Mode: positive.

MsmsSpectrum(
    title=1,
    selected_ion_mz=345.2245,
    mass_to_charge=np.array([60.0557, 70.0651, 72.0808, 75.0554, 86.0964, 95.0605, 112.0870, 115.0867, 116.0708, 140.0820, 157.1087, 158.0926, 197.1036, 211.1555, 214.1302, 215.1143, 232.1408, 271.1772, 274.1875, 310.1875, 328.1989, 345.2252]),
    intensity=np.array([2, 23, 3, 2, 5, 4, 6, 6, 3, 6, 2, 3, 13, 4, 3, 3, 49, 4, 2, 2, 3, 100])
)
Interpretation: Tentatively Gly-Arg-Ile, CCC(C)C(NC(=O)C(CCCN=C(N)N)NC(=O)CN)C(=O)O or a related isomer (C14H28N6O4, [M+H]+). Likely class: Polypeptides. Estimated probability 0.51. Elutes at 1.2 min.
Peak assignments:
70.0651 = C4H8N+
72.0808 = C4H10N+
75.0554 = C2H7N2O+
86.0964 = C5H12N+
95.0605 = C5H7N2+
112.0870 = C5H10N3+
115.0867 = C5H11N2O+
116.0708 = C5H10NO2+
140.0820 = C6H10N3O+
157.1087 = C6H13N4O+
158.0926 = C6H12N3O2+
197.1036 = C8H13N4O2+
211.1555 = C10H19N4O+
214.1302 = C8H16N5O2+
215.1143 = C8H15N4O3+
232.1408 = C8H18N5O3+
271.1772 = C12H23N4O3+ loss of C2H6N2O
274.1875 = C11H24N5O3+ loss of C3H5NO
310.1875 = C14H24N5O3+ loss of H2O + NH3
345.2252 = precursor

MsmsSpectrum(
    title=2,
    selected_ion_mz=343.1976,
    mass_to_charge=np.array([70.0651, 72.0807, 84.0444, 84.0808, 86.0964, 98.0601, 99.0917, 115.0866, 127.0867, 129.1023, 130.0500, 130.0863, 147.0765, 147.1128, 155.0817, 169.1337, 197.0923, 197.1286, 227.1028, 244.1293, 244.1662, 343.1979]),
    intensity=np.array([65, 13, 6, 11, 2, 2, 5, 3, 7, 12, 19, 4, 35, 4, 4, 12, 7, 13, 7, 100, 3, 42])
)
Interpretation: Tentatively Val-Pro-Gln, CC(C)C(N)C(=O)N1CCCC1C(=O)NC(CCC(N)=O)C(=O)O or a related isomer (C15H26N4O5, [M+H]+). Estimated probability 0.69. Elutes at 1.2 min.
Peak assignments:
70.0651 = C4H8N+
72.0807 = C4H10N+
84.0444 = C4H6NO+
84.0808 = C5H10N+
99.0917 = C5H11N2+
127.0867 = C6H11N2O+
129.1023 = C6H13N2O+
130.0500 = C5H8NO3+
147.0765 = C5H11N2O3+
169.1337 = C9H17N2O+
197.0923 = C9H13N2O3+
197.1286 = C10H17N2O2+
227.1028 = C10H15N2O4+
244.1293 = C10H18N3O4+ loss of C5H9NO
343.1979 = precursor
Possible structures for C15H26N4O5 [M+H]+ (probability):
Val-Pro-Gln, CC(C)C(N)C(=O)N1CCCC1C(=O)NC(CCC(N)=O)C(=O)O, p=0.69
other, p=0.31

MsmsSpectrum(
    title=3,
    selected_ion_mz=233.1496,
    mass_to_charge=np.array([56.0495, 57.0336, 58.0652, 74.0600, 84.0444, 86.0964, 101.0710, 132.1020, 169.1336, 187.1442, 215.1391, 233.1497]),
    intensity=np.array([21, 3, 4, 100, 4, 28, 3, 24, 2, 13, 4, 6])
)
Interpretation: C10H21N2O4+; most likely C10H20N2O4 as [M+H]+. No structure assigned. Likely class: Carboxylic acids and derivatives. Estimated probability 0.99. Elutes at 1.2 min.
Peak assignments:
56.0495 = C3H6N+
74.0600 = C3H8NO+
86.0964 = C5H12N+
132.1020 = C6H14NO2+
187.1442 = C9H19N2O2+ loss of CH2O2
233.1497 = precursor
Possible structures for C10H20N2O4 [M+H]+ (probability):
Threonylleucine, CC(C)CC(NC(=O)C(N)C(C)O)C(=O)O, p=0.30
Thr-Ile, CCC(C)C(NC(=O)C(N)C(C)O)C(=O)O, p=0.10
other, p=0.60

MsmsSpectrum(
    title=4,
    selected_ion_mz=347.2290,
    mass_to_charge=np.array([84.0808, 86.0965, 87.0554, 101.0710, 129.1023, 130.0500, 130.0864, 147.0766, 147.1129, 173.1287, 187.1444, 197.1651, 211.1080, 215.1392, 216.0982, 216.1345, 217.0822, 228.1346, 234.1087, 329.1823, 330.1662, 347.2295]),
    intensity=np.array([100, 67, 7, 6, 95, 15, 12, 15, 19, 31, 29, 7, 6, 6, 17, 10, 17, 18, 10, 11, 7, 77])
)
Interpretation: Tentatively Leu-Lys-Ser, CC(C)CC(N)C(=O)NC(CCCCN)C(=O)NC(CO)C(=O)O or a related isomer (C15H30N4O5, [M+H]+). Likely class: Polypeptides. Estimated probability 0.51. Elutes at 1.3 min.
Peak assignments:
84.0808 = C5H10N+
86.0965 = C5H12N+
87.0554 = C3H7N2O+
101.0710 = C4H9N2O+
129.1023 = C6H13N2O+
130.0500 = C5H8NO3+
130.0864 = C6H12NO2+
147.0766 = C5H11N2O3+
147.1129 = C6H15N2O2+
173.1287 = C8H17N2O2+
187.1444 = C9H19N2O2+
197.1651 = C11H21N2O+
215.1392 = C10H19N2O3+
216.0982 = C8H14N3O4+
216.1345 = C9H18N3O3+
217.0822 = C8H13N2O5+
228.1346 = C10H18N3O3+
234.1087 = C8H16N3O5+
347.2295 = precursor

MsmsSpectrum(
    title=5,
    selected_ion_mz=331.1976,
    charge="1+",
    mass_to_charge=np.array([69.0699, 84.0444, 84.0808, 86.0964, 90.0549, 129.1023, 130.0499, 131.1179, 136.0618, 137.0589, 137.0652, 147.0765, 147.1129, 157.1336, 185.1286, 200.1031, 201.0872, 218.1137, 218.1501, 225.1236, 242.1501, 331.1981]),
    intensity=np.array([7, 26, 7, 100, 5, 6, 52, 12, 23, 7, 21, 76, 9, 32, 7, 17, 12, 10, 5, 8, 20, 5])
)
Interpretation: Tentatively Ile-Ala-Gln, CCC(C)C(N)C(=O)NC(C)C(=O)NC(CCC(N)=O)C(=O)O or a related isomer (C14H26N4O5, [M+H]+). Likely class: Polypeptides. Estimated probability 0.51. Elutes at 1.3 min.
Peak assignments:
69.0699 = C5H9+
84.0444 = C4H6NO+
84.0808 = C5H10N+
86.0964 = C5H12N+
90.0549 = C3H8NO2+
129.1023 = C6H13N2O+
130.0499 = C5H8NO3+
131.1179 = C6H15N2O+
137.0589 = C8H9O2+
147.0765 = C5H11N2O3+
147.1129 = C6H15N2O2+
157.1336 = C8H17N2O+
185.1286 = C9H17N2O2+
200.1031 = C8H14N3O3+
201.0872 = C8H13N2O4+
218.1137 = C8H16N3O4+
218.1501 = C9H20N3O3+
225.1236 = C11H17N2O3+
242.1501 = C11H20N3O3+ loss of C3H7NO2
331.1981 = precursor
Possible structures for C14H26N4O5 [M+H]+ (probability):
Ile-Ala-Gln, CCC(C)C(N)C(=O)NC(C)C(=O)NC(CCC(N)=O)C(=O)O, p=0.38
other, p=0.62

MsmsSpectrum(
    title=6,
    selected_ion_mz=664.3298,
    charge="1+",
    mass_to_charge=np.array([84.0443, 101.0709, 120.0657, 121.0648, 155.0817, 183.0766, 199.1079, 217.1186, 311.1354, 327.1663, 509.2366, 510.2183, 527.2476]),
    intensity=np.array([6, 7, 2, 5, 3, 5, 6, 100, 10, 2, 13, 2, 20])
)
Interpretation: Small ions: 101.0709 C4H9N2O+, 84.0443 C4H6NO+. Tentative formulas, best first: C29H50N3O14+ (score 0.08, explains 91%). Elutes at 1.3 min.

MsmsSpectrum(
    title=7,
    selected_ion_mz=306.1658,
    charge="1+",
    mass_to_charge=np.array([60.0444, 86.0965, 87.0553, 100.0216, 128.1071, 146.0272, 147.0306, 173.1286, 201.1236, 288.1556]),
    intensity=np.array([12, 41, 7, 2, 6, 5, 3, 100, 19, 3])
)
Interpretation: C12H24N3O6+; most likely C12H23N3O6 as [M+H]+. No structure assigned. Likely class: Polypeptides. Estimated probability 1.00. Elutes at 1.3 min.
Peak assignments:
60.0444 = C2H6NO+
86.0965 = C5H12N+
87.0553 = C3H7N2O+
128.1071 = C7H14NO+
173.1286 = C8H17N2O2+
201.1236 = C9H17N2O3+
Possible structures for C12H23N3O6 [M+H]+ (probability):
Ser-Leu-Ser, CC(C)CC(NC(=O)C(N)CO)C(=O)NC(CO)C(=O)O, p=0.16
Ser-Ile-Ser, CCC(C)C(NC(=O)C(N)CO)C(=O)NC(CO)C(=O)O, p=0.04
other, p=0.80

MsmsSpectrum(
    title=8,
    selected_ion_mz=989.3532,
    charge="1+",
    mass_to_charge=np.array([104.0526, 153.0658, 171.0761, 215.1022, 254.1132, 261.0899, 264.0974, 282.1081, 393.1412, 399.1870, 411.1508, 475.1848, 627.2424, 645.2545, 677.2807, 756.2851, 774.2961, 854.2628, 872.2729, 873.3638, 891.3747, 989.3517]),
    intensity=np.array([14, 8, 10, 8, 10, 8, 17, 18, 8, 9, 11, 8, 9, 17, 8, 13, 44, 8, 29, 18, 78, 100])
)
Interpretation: Losses from the precursor: H3PO4 to 891.3747. Small ions: 171.0761 C7H11N2O3+, 153.0658 C7H9N2O2+. Elutes at 1.3 min.

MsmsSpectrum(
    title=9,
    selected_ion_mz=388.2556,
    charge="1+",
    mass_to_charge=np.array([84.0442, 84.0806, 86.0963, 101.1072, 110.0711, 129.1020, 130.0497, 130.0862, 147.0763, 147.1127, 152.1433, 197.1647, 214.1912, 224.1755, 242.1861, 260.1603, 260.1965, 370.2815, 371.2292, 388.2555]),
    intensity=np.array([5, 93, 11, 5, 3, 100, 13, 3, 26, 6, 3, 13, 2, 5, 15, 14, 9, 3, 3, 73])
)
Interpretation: C17H34N5O5+; most likely C17H33N5O5 as [M+H]+. No structure assigned. Likely class: Polypeptides. Estimated probability 1.00. Elutes at 1.3 min.
Peak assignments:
84.0442 = C4H6NO+
84.0806 = C5H10N+
86.0963 = C5H12N+
101.1072 = C5H13N2+
129.1020 = C6H13N2O+
130.0497 = C5H8NO3+
147.0763 = C5H11N2O3+
147.1127 = C6H15N2O2+
197.1647 = C11H21N2O+
224.1755 = C12H22N3O+
242.1861 = C12H24N3O2+
260.1603 = C11H22N3O4+
260.1965 = C12H26N3O3+
388.2555 = precursor
Possible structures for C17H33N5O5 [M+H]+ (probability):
Lys-Leu-Gln, CC(C)CC(NC(=O)C(N)CCCCN)C(=O)NC(CCC(N)=O)C(=O)O, p=0.14
Lys-Ile-Gln, CCC(C)C(NC(=O)C(N)CCCCN)C(=O)NC(CCC(N)=O)C(=O)O, p=0.04
other, p=0.82

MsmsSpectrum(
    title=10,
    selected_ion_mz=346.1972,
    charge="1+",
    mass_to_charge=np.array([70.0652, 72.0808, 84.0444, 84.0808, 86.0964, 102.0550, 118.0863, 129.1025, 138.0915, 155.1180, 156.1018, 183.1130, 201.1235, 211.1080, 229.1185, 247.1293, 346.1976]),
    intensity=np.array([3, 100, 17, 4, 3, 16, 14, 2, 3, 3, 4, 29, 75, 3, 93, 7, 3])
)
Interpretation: C15H28N3O6+; most likely C15H27N3O6 as [M+H]+. No structure assigned. Estimated probability 0.99. Elutes at 1.4 min.
Peak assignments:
72.0808 = C4H10N+
84.0444 = C4H6NO+
84.0808 = C5H10N+
102.0550 = C4H8NO2+
118.0863 = C5H12NO2+
183.1130 = C9H15N2O2+
201.1235 = C9H17N2O3+
229.1185 = C10H17N2O4+
247.1293 = C10H19N2O5+ loss of C5H9NO
346.1976 = precursor
Possible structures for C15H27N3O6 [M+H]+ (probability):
Val-Glu-Val, CC(C)C(N)C(=O)NC(CCC(=O)O)C(=O)NC(C(=O)O)C(C)C, p=0.28
Glu-Val-Val, CC(C)C(NC(=O)C(NC(=O)C(N)CCC(=O)O)C(C)C)C(=O)O, p=0.10
other, p=0.62

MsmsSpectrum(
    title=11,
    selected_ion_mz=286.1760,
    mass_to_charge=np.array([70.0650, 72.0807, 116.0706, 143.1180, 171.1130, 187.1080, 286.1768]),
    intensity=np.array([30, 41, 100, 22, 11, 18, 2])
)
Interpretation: Tentatively Ala-Val-Pro, CC(N)C(=O)NC(C(=O)N1CCCC1C(=O)O)C(C)C or a related isomer (C13H23N3O4, [M+H]+). Likely class: Carboxylic acids and derivatives. Estimated probability 0.52. Elutes at 1.4 min.
Peak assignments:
70.0650 = C4H8N+
72.0807 = C4H10N+
116.0706 = C5H10NO2+
143.1180 = C7H15N2O+
171.1130 = C8H15N2O2+
187.1080 = C8H15N2O3+ loss of C5H9NO
286.1768 = precursor
Possible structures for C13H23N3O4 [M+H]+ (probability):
Ala-Val-Pro, CC(N)C(=O)NC(C(=O)N1CCCC1C(=O)O)C(C)C, p=0.52
Val-Ala-Pro, CC(NC(=O)C(N)C(C)C)C(=O)N1CCCC1C(=O)O, p=0.04
CC(C)CC(N)C(=O)NCC(=O)N1CCCC1C(=O)O, p=0.04
other, p=0.40

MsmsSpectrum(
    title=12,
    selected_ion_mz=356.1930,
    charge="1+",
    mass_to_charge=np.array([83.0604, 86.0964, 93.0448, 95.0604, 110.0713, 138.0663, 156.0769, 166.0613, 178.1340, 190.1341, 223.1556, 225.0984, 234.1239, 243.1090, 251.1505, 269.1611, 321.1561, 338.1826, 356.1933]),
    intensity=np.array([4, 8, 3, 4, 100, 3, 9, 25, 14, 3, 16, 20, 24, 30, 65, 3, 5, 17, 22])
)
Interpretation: Tentatively CC(C)CC(N)C(=O)NC(Cc1cnc[nH]1)C(=O)NC(CO)C(=O)O or a related isomer (C15H25N5O5, [M+H]+). Likely class: Polypeptides. Estimated probability 0.52. Elutes at 1.4 min.
Peak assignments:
83.0604 = C4H7N2+
86.0964 = C5H12N+
110.0713 = C5H8N3+
156.0769 = C6H10N3O2+
166.0613 = C7H8N3O2+
178.1340 = C10H16N3+
223.1556 = C11H19N4O+
225.0984 = C9H13N4O3+
234.1239 = C12H16N3O2+
243.1090 = C9H15N4O4+
251.1505 = C12H19N4O2+
321.1561 = C15H21N4O4+ loss of H2O + NH3
338.1826 = C15H24N5O4+ loss of H2O
356.1933 = precursor
Possible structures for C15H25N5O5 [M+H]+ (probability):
CC(C)CC(N)C(=O)NC(Cc1cnc[nH]1)C(=O)NC(CO)C(=O)O, p=0.24
other, p=0.76

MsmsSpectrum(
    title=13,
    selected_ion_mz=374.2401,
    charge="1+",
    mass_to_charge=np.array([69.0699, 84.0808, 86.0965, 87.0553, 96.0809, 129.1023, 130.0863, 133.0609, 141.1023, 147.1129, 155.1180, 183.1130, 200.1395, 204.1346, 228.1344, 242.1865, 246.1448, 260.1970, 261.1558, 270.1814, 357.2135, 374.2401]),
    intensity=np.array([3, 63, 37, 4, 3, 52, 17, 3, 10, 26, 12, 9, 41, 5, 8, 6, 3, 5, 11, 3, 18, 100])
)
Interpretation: Tentatively asparagylleucyllysine, CC(C)CC(NC(=O)C(N)CC(N)=O)C(=O)NC(CCCCN)C(=O)O or a related isomer (C16H31N5O5, [M+H]+). Estimated probability 0.51. Elutes at 1.4 min.
Peak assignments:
69.0699 = C5H9+
84.0808 = C5H10N+
86.0965 = C5H12N+
87.0553 = C3H7N2O+
96.0809 = C6H10N+
129.1023 = C6H13N2O+
130.0863 = C6H12NO2+
133.0609 = C4H9N2O3+
141.1023 = C7H13N2O+
147.1129 = C6H15N2O2+
155.1180 = C8H15N2O+
183.1130 = C9H15N2O2+
200.1395 = C9H18N3O2+
204.1346 = C8H18N3O3+
228.1344 = C10H18N3O3+
242.1865 = C12H24N3O2+
246.1448 = C10H20N3O4+
260.1970 = C12H26N3O3+
261.1558 = C10H21N4O4+
270.1814 = C13H24N3O3+
357.2135 = C16H29N4O5+ loss of NH3
374.2401 = precursor
Possible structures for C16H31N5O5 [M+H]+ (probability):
asparagylleucyllysine, CC(C)CC(NC(=O)C(N)CC(N)=O)C(=O)NC(CCCCN)C(=O)O, p=0.20
asparagylisoleucyllysine, CCC(C)C(NC(=O)C(N)CC(N)=O)C(=O)NC(CCCCN)C(=O)O, p=0.07
other, p=0.73

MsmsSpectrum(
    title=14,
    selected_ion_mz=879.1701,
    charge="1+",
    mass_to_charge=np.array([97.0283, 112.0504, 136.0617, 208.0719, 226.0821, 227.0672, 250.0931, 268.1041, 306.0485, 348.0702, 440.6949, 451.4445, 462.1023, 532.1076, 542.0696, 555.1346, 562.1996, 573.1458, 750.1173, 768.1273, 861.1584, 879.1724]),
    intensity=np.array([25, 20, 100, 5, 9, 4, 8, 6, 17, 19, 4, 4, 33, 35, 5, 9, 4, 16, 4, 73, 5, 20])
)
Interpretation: Tentative composition C28H37N10O19P2+. Estimated probability 0.58. Elutes at 1.4 min.
Peak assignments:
97.0283 = C5H5O2+
112.0504 = C4H6N3O+
136.0617 = C5H6N5+
750.1173 = C24H30N7O17P2+
861.1584 = C28H35N10O18P2+ loss of H2O
879.1724 = precursor
Possible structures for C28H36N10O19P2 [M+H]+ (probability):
Nc1ccn(C2OC(CO)C(OP(=O)(O)OCC3OC(n4cnc5c(N)ncnc54)C(O)C3OP(=O)(O)OCC3OC(n4ccc(=O)[nH]c4=O)C(O)C3O)C2O)c(=O)n1, p=0.10
Nc1ccn(C2OC(CO)C(OP(=O)(O)OCC3OC(n4ccc(=O)[nH]c4=O)C(O)C3OP(=O)(O)OCC3OC(n4cnc5c(N)ncnc54)C(O)C3O)C2O)c(=O)n1, p=0.09
Nc1ccn(C2OC(COP(=O)(O)OC3C(CO)OC(n4ccc(=O)[nH]c4=O)C3O)C(OP(=O)(O)OCC3OC(n4cnc5c(N)ncnc54)C(O)C3O)C2O)c(=O)n1, p=0.07
other, p=0.74

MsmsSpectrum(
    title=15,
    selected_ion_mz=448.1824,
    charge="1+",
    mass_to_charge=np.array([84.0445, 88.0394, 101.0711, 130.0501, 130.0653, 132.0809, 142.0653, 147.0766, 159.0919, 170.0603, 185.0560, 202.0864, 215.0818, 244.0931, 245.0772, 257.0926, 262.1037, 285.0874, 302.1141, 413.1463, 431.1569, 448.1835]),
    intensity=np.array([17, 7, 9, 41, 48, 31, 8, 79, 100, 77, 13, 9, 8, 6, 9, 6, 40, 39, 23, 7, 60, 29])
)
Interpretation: [M+H]+ of C20H25N5O7; probably NC(=O)CCC(NC(=O)C(CC(=O)O)NC(=O)C(N)Cc1c[nH]c2ccccc12)C(=O)O or a near isomer. Likely class: Polypeptides. Estimated probability 0.71. Elutes at 1.4 min.
Peak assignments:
84.0445 = C4H6NO+
88.0394 = C3H6NO2+
101.0711 = C4H9N2O+
130.0501 = C5H8NO3+
130.0653 = C9H8N+
132.0809 = C9H10N+
142.0653 = C10H8N+
147.0766 = C5H11N2O3+
159.0919 = C10H11N2+
170.0603 = C11H8NO+
185.0560 = C7H9N2O4+
202.0864 = C12H12NO2+
215.0818 = C12H11N2O2+
244.0931 = C9H14N3O5+
245.0772 = C9H13N2O6+
257.0926 = C14H13N2O3+
262.1037 = C9H16N3O6+
285.0874 = C15H13N2O4+
302.1141 = C15H16N3O4+
413.1463 = C20H21N4O6+ loss of H2O + NH3
431.1569 = C20H23N4O7+ loss of NH3
448.1835 = precursor
Possible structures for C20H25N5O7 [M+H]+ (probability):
NC(=O)CCC(NC(=O)C(CC(=O)O)NC(=O)C(N)Cc1c[nH]c2ccccc12)C(=O)O, p=0.71
other, p=0.29

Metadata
Sample origin: Bifidobacterium longum
Mass spectrometer: Orbitrap Fusion Lumos
Preparation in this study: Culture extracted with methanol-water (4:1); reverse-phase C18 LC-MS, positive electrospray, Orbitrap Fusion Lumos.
Treatment: GR-7 (bile salt hydrolase inhibitor) with cholic acid and deoxycholic acid
Material: culture
Extract: methanol-water (4:1)
Method: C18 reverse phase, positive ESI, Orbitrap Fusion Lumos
Time: 8 hours
Data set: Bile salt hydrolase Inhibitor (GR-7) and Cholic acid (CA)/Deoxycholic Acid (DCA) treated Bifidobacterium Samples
